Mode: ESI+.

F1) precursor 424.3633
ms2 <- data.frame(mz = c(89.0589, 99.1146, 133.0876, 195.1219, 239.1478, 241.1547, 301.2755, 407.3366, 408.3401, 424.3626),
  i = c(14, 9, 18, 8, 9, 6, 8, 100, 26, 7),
  ann = c(NA, NA, NA, "C8H19O5+", "C10H23O6+", NA, NA, "C22H47O6+ (NH3 lost)", NA, "precursor"))
Interpretation: [M+NH4]+ of C22H46O6; probably Laureth-5, CCCCCCCCCCCCOCCOCCOCCOCCOCCO or a near isomer. A better scan would help confirm this. Estimated probability 0.74. Observed at 6.9 min.
Candidates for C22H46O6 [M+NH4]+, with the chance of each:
  Laureth-5, CCCCCCCCCCCCOCCOCCOCCOCCOCCO: 0.74
  something else: 0.26

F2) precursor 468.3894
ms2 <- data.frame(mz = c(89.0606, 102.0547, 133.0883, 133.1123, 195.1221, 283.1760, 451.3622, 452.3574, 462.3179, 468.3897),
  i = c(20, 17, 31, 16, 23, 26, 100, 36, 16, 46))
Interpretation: Best ion formula, uncertain: C24H54NO7+. A better scan would help confirm this. Observed at 6.9 min.

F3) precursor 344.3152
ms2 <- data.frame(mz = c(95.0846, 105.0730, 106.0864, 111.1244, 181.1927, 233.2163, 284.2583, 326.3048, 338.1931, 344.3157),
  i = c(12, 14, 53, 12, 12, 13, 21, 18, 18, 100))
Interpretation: Best ion formula, uncertain: C20H42NO3+. Observed at 6.9 min.

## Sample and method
Organism: Homo sapiens
Instrument: maXis
Study design: Skin swabs from a single volunteer were collected at psoriasis lesions and at nearby healthy skin to compare skin metabolites. The design is a pilot observational comparison of lesional versus healthy skin, with blanks and empty swabs.
Extract: ethanol-water (1:1)
Clinical group: healthy
Method: C18 reverse phase, ESI positive, maXis
Material: skin swab
Dataset: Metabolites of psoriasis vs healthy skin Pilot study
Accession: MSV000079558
